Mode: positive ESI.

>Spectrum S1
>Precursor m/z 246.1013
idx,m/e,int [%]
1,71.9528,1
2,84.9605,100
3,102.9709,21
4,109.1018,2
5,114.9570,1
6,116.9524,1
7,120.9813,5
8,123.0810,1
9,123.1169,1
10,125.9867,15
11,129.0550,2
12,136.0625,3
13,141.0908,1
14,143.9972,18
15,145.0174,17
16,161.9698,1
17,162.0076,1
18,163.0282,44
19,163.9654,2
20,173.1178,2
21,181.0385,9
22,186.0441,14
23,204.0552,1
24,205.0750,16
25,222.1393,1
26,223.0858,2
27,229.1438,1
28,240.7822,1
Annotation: Likely calcium adduct ion: CaC9H20NO4+. (p = 0.85). RT 44.2 min. Collision energy 30.

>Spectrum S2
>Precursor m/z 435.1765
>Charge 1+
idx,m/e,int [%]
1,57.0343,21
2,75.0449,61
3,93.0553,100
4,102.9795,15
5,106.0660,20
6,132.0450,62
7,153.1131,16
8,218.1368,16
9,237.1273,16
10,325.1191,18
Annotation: Best ion formula, uncertain: C21H27N2O8+. (p = 0.63). RT 44.2 min. Collision energy 30.
Peak formulas, by exact mass: 57.0343 = C3H5O+ | 75.0449 = C3H7O2+ | 93.0553 = C3H9O3+ | 106.0660 = C7H8N+ | 132.0450 = C8H6NO+ | 237.1273 = C17H17O+ | 325.1191 = C18H17N2O4+
Structure candidates for C21H26N2O8 [M+H]+, most likely first: O=C(Nc1ccc(Cc2ccc(NC(=O)OCC(O)CO)cc2)cc1)OCC(O)CO (in silico) 0.18 | other 0.82

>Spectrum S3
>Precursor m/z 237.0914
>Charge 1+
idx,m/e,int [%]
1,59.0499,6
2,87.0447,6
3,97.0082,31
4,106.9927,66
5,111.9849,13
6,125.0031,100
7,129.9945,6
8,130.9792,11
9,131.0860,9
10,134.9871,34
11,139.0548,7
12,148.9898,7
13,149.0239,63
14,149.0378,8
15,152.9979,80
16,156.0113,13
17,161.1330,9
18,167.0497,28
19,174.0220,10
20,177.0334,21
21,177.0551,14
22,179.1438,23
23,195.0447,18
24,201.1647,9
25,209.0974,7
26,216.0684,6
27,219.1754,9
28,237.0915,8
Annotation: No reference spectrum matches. No confident formula. The spectrum may be mixed. RT 44.3 min. Collision energy 30.

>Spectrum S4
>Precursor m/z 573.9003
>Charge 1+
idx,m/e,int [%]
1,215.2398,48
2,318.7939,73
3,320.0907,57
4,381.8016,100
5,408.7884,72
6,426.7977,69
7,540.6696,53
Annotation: Reads as inorganic or metal-containing ion. (p = 0.65). RT 44.3 min. Collision energy 30.

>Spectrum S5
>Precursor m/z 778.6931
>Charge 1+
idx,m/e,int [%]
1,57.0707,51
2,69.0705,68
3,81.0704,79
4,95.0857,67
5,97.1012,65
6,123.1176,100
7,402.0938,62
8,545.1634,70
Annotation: Best ion formula, uncertain: C48H92NO6+. RT 44.3 min. Collision energy 30.
Peak formulas, by exact mass: 57.0707 = C4H9+ | 69.0705 = C5H9+ | 81.0704 = C6H9+ | 95.0857 = C7H11+ | 97.1012 = C7H13+ | 123.1176 = C9H15+

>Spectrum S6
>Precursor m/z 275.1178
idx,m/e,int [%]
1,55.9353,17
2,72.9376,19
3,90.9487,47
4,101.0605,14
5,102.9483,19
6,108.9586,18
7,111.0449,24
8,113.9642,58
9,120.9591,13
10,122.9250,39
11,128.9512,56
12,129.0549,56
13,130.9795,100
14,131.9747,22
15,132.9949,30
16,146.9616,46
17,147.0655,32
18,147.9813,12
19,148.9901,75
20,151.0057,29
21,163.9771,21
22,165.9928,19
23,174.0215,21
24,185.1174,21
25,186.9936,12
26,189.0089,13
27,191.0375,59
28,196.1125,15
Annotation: Likely iron adduct ion: FeC11H25NO3+. (p = 0.91). RT 44.3 min. Collision energy 30.

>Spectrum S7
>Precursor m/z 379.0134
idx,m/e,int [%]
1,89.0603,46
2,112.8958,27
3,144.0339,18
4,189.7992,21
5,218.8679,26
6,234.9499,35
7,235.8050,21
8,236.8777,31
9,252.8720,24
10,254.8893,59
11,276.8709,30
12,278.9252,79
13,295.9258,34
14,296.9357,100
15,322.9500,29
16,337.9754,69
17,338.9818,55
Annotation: Reads as inorganic or metal-containing ion. (p = 0.80). RT 44.3 min. Collision energy 30.

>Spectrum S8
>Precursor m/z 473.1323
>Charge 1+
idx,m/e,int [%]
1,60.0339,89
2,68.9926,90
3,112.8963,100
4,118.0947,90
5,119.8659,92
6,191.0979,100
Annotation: Best ion formula, uncertain: C21H26KN2O8+. Another ion of the same compound would help confirm this. Much of the strong signal is not assigned to this ion. RT 44.5 min. Collision energy 30.

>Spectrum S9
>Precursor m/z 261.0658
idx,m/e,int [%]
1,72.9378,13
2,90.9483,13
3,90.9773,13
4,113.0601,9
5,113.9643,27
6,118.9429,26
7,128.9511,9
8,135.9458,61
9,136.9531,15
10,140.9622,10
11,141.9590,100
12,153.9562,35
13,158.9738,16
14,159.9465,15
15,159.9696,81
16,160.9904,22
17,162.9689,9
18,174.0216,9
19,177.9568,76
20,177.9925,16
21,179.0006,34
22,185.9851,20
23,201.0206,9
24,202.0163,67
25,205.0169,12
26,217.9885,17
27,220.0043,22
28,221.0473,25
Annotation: Likely iron adduct ion: FeC9H19NO4+. (p = 0.83). RT 44.5 min. Collision energy 30.

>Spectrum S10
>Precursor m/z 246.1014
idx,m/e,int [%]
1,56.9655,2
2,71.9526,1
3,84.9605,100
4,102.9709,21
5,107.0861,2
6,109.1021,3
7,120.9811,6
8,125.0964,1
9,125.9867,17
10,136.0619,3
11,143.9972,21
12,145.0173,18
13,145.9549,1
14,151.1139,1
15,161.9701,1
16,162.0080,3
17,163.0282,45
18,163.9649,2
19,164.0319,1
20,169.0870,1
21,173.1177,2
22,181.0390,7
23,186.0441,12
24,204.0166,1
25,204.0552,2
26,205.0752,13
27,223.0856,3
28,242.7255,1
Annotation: Likely calcium adduct ion: CaC9H20NO4+. (p = 0.85). RT 44.5 min. Collision energy 30.

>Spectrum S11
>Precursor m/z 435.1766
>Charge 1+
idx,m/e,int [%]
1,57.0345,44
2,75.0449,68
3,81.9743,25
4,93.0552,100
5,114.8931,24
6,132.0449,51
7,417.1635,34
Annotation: Best ion formula, uncertain: C21H27N2O8+. (p = 0.63). RT 44.6 min. Collision energy 30.
Peak formulas, by exact mass: 57.0345 = C3H5O+ | 75.0449 = C3H7O2+ | 93.0552 = C3H9O3+ | 132.0449 = C8H6NO+
Structure candidates for C21H26N2O8 [M+H]+, most likely first: O=C(Nc1ccc(Cc2ccc(NC(=O)OCC(O)CO)cc2)cc1)OCC(O)CO (in silico) 0.18 | other 0.82

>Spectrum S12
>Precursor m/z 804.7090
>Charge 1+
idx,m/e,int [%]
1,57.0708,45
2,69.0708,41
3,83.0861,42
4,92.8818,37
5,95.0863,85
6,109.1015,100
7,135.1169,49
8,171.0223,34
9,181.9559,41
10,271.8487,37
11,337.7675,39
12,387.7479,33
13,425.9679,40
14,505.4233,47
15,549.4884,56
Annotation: Best ion formula, uncertain: C50H94NO6+. RT 44.6 min. Collision energy 30.
Peak formulas, by exact mass: 57.0708 = C4H9+ | 69.0708 = C5H9+ | 83.0861 = C6H11+ | 95.0863 = C7H11+ | 109.1015 = C8H13+ | 135.1169 = C10H15+ | 549.4884 = C35H65O4+

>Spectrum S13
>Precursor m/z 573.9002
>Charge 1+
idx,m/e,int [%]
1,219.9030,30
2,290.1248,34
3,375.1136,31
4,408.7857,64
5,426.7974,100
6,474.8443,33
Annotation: Reads as inorganic or metal-containing ion. (p = 0.65). RT 44.6 min. Collision energy 30.

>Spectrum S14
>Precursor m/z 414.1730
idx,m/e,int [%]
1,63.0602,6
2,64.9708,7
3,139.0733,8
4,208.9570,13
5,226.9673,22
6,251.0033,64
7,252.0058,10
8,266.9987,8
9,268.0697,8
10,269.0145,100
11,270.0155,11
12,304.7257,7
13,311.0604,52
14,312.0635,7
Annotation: Likely iron adduct ion: FeC16H38O6S+. (p = 0.77). RT 44.6 min. Collision energy 30.

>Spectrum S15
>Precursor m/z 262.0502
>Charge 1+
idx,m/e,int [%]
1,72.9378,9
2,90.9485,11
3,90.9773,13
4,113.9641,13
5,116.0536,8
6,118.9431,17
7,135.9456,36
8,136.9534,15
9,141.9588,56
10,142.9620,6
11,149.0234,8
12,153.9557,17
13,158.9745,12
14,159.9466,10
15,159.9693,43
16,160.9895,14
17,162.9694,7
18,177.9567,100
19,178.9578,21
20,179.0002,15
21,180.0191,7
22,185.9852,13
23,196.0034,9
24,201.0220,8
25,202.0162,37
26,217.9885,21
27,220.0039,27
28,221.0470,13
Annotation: Reads as inorganic or metal-containing ion. (p = 0.80). RT 44.6 min. Collision energy 30.

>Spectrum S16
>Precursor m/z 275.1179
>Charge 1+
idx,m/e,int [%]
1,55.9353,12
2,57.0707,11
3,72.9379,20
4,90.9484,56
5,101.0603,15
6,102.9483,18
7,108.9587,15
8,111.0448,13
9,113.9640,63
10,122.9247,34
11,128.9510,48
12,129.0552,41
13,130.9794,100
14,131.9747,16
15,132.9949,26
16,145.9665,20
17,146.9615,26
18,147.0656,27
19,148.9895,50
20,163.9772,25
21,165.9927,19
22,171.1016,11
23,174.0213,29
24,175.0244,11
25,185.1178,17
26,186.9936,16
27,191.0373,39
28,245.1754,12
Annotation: Likely iron adduct ion: FeC11H25NO3+. (p = 0.91). RT 44.6 min. Collision energy 30.

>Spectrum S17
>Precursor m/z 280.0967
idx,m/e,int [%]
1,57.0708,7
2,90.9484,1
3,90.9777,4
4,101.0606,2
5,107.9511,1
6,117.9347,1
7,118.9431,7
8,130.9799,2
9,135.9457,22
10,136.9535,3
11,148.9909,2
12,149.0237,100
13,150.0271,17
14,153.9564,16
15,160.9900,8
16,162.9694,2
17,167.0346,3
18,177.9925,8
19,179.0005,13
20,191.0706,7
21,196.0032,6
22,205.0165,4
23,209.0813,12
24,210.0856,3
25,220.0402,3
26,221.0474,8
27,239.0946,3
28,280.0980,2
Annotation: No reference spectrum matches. Ranked ion formulas (unconfirmed): C17H14NO3+ (score 0.44, explains 38%). RT 44.7 min. Collision energy 30.

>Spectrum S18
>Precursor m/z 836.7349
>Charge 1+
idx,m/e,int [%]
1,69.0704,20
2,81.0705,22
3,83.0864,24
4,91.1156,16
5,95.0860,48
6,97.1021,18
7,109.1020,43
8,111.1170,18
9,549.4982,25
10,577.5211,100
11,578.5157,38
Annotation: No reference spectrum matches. No confident formula. RT 44.7 min. Collision energy 30.

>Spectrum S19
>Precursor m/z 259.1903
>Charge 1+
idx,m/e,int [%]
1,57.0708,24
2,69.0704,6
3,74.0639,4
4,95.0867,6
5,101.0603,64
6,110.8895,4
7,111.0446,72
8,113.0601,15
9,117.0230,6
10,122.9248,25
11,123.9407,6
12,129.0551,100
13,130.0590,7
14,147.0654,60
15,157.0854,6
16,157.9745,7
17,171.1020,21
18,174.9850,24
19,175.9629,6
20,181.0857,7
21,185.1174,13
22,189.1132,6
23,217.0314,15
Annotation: Tentatively dibutyladipate, CCCCOC(=O)CCCCC(=O)OCCCC (C14H26O4, [M+H]+). Class: Fatty Acyls. (p = 0.55). RT 44.7 min. Collision energy 30.
Peak formulas, by exact mass: 57.0708 = C4H9+ | 69.0704 = C5H9+ | 95.0867 = C7H11+ | 101.0603 = C5H9O2+ | 111.0446 = C6H7O2+ | 113.0601 = C6H9O2+ | 129.0551 = C6H9O3+ | 147.0654 = C6H11O4+ | 157.0854 = C8H13O3+ | 171.1020 = C9H15O3+ (loss of C5H12O) | 185.1174 = C10H17O3+ (loss of C4H10O) | 189.1132 = C9H17O4+ (loss of C5H10)
Structure candidates for C14H26O4 [M+H]+, most likely first: dibutyladipate, CCCCOC(=O)CCCCC(=O)OCCCC 0.55 | Diisobutyl adipate, CC(C)COC(=O)CCCCC(=O)OCC(C)C 0.19 | other 0.26

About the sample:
Organism listed for the study: Reticulitermes speratus
MS platform: Q Exactive
Run details: isolate: SQMC_MT548; organism: Reticulitermes speratus; tissue: Secondary queen midgut content
